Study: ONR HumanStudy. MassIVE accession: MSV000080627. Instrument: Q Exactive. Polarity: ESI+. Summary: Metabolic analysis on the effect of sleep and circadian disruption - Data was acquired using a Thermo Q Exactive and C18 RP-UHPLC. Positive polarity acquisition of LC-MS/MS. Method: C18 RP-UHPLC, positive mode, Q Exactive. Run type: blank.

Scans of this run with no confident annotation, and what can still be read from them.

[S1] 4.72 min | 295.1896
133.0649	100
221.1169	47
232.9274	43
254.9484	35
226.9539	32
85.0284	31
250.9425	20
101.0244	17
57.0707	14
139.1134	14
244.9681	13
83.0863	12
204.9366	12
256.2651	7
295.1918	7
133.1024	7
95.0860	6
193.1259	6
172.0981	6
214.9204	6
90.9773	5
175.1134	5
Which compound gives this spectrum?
Composition C17H27O4+; not identified further. This scan alone may not settle the call.
Annotated peaks: 57.0707 C4H9+; 83.0863 C6H11+; 85.0284 C4H5O2+; 95.0860 C7H11+; 133.0649 C9H9O+; 221.1169 C13H17O3+ (loss of C4H10O); 295.1918 C17H27O4+ precursor

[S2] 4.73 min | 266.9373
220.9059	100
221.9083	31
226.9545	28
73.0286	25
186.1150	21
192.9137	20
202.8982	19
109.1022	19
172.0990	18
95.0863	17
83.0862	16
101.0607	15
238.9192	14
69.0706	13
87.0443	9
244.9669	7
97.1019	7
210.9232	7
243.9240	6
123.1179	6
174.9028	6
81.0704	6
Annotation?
Reads as inorganic or metal-containing ion. This scan alone may not settle the call.

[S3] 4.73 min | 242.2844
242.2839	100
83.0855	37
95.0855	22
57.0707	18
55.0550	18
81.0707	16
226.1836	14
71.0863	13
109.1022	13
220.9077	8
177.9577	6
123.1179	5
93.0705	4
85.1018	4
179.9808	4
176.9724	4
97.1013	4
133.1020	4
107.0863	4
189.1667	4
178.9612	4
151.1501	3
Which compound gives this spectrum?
Composition C16H36N+; not identified further.

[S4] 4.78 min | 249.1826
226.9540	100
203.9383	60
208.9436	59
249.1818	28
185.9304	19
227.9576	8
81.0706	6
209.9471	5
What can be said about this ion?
Reads as inorganic or metal-containing ion.

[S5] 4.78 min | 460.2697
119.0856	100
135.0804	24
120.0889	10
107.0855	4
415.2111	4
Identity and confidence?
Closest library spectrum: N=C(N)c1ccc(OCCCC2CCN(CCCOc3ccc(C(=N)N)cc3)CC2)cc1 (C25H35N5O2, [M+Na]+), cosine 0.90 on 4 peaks; too weak to name it. Formula: undetermined. Small ions: 119.0856 C9H11+.

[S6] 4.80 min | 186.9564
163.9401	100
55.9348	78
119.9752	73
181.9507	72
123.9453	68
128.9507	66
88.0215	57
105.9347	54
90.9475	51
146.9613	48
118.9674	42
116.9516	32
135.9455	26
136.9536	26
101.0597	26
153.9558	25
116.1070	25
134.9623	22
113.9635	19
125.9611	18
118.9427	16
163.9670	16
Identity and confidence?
Reads as inorganic or metal-containing ion.

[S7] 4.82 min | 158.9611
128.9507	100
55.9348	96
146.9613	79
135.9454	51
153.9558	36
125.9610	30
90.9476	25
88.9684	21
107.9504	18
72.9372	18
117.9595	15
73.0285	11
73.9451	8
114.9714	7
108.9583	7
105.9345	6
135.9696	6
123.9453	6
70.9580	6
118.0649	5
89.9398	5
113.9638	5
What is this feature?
Reads as inorganic or metal-containing ion.

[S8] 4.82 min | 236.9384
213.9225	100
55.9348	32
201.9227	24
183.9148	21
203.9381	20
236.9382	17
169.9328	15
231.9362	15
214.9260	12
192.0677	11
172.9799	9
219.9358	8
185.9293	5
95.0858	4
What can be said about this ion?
Reads as inorganic or metal-containing ion.

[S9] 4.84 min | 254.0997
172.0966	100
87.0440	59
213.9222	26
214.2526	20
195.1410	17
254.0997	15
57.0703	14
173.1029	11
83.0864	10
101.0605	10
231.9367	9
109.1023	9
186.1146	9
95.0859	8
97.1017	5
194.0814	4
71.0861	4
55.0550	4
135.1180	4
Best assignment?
Tentatively 2-[acetyl(2-acetyloxyethyl)amino]ethyl acetate, CC(=O)OCCN(CCOC(C)=O)C(C)=O (C10H17NO5, [M+Na]+). Class: Carboxylic acids and derivatives.
Structure candidates for C10H17NO5 [M+Na]+, most likely first: 2-[acetyl(2-acetyloxyethyl)amino]ethyl acetate, CC(=O)OCCN(CCOC(C)=O)C(C)=O: 0.64; something else: 0.36
Annotated peaks: 55.0550 C4H7+; 57.0703 C4H9+; 71.0861 C5H11+; 83.0864 C6H11+; 87.0440 C4H7O2+; 95.0859 C7H11+; 97.1017 C7H13+; 101.0605 C5H9O2+; 172.0966 C8H14NO3+ (loss of C2H3NaO2); 194.0814 C10H12NO3+ (loss of H5NaO2); 254.0997 C10H17NNaO5+ precursor

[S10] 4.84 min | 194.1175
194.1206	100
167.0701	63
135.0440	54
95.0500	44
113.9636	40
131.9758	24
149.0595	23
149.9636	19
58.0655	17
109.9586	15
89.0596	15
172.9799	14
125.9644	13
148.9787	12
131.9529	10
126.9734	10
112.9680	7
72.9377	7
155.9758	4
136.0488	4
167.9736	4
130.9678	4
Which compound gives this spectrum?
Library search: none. Formula: undetermined. Precursor loses C2H7N to 149.0595, C3H9N to 135.0440. Small ions: 95.0500 C6H7O+, 89.0596 C4H9O2+, 58.0655 C3H8N+.

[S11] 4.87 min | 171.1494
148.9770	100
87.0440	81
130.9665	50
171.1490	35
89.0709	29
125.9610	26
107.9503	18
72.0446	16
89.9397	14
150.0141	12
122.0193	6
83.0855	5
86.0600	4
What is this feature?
Tentative composition C9H19N2O+. Some main peaks are unassigned, so the spectrum may be mixed.

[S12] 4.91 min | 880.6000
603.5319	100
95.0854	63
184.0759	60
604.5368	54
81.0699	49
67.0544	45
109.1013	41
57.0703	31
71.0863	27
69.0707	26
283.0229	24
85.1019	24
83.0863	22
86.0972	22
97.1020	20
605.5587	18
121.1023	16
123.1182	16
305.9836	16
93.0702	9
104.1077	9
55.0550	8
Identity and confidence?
Tentative composition C49H87NO10P+. This scan alone may not settle the call.
Annotated peaks: 55.0550 C4H7+; 57.0703 C4H9+; 67.0544 C5H7+; 69.0707 C5H9+; 71.0863 C5H11+; 81.0699 C6H9+; 83.0863 C6H11+; 85.1019 C6H13+; 86.0972 C5H12N+; 93.0702 C7H9+; 95.0854 C7H11+; 97.1020 C7H13+; 104.1077 C5H14NO+; 109.1013 C8H13+; 184.0759 C12H10NO+; 603.5319 C39H71O4+

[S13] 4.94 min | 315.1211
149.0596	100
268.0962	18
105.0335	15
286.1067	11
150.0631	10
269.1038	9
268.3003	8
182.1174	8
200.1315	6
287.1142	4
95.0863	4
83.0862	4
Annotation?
Tentatively Diethylene glycol dibenzoate, O=C(OCCOCCOC(=O)c1ccccc1)c1ccccc1 (C18H18O5, [M+H]+). This scan alone may not settle the call.
Structure candidates for C18H18O5 [M+H]+, most likely first: Diethylene glycol dibenzoate, O=C(OCCOCCOC(=O)c1ccccc1)c1ccccc1: 0.55; something else: 0.45
Annotated peaks: 83.0862 C6H11+; 95.0863 C7H11+; 105.0335 C7H5O+; 149.0596 C9H9O2+

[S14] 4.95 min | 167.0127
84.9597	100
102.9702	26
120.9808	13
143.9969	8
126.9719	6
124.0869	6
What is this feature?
Reads as inorganic or metal-containing ion.

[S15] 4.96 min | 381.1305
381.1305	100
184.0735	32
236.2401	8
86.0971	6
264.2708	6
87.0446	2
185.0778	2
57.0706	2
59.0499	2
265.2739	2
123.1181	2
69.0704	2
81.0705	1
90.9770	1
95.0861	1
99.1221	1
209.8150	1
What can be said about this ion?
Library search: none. Formula candidates: C17H21N2O8+ 0.14. Small ions: 87.0446 C4H7O2+, 86.0971 C5H12N+, 59.0499 C3H7O+, 57.0706 C4H9+.

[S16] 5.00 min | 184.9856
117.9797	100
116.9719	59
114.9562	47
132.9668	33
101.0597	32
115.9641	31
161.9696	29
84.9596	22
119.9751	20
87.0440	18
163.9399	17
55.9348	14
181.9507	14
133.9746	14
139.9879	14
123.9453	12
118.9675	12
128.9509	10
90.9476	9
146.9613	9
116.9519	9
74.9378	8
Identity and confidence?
Reads as inorganic or metal-containing ion.

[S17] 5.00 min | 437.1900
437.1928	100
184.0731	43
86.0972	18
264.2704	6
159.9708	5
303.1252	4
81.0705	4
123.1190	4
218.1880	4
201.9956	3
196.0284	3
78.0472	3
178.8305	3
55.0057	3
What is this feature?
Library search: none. Formula: undetermined. Small ions: 86.0972 C5H12N+, 81.0705 C6H9+.

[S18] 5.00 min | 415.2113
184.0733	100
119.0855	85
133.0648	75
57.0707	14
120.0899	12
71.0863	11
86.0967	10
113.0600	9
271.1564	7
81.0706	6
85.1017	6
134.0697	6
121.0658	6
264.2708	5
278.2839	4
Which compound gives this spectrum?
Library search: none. Formula: undetermined. Small ions: 119.0855 C9H11+, 113.0600 C6H9O2+, 86.0967 C5H12N+, 85.1017 C6H13+, 81.0706 C6H9+, 71.0863 C5H11+, 57.0707 C4H9+.

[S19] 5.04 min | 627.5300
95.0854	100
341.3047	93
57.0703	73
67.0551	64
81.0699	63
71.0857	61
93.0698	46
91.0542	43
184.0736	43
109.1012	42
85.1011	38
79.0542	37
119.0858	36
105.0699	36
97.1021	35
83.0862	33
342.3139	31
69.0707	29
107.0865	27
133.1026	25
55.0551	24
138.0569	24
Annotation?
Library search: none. Formula candidates: C36H71N2O6+ 0.52. If C36H71N2O6+: assigned ions: 342.3139 C24H40N+, 341.3047 C21H41O3+, 119.0858 C9H11+, 109.1012 C8H13+, 105.0699 C8H9+, 97.1021 C7H13+, 95.0854 C7H11+, 93.0698 C7H9+, 91.0542 C7H7+, 85.1011 C6H13+, 83.0862 C6H11+, 81.0699 C6H9+, 79.0542 C6H7+, 71.0857 C5H11+, 69.0707 C5H9+, 67.0551 C5H7+, 57.0703 C4H9+, 55.0551 C4H7+.

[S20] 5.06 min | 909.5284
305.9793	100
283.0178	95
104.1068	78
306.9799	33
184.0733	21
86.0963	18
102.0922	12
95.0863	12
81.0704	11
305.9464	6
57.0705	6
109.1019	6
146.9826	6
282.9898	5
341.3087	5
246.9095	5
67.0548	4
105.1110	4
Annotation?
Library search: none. Formula: undetermined. Small ions: 109.1019 C8H13+, 104.1068 C5H14NO+, 102.0922 C5H12NO+, 95.0863 C7H11+, 86.0963 C5H12N+, 81.0704 C6H9+, 57.0705 C4H9+.

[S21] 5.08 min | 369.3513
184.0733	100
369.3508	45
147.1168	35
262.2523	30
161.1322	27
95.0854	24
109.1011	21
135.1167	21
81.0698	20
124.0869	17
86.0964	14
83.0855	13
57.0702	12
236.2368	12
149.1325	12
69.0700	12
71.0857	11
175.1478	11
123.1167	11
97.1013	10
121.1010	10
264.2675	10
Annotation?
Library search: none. Formula: undetermined. Small ions: 161.1322 C12H17+, 149.1325 C11H17+, 147.1168 C11H15+, 135.1167 C10H15+, 123.1167 C9H15+, 121.1010 C9H13+, 109.1011 C8H13+, 97.1013 C7H13+, 95.0854 C7H11+, 86.0964 C5H12N+, 83.0855 C6H11+, 81.0698 C6H9+, 71.0857 C5H11+, 69.0700 C5H9+, 57.0702 C4H9+.

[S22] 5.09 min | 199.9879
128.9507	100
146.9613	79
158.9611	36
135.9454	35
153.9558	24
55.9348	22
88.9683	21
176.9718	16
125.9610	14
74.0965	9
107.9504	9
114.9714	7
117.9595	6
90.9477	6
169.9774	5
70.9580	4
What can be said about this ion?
Reads as inorganic or metal-containing ion.
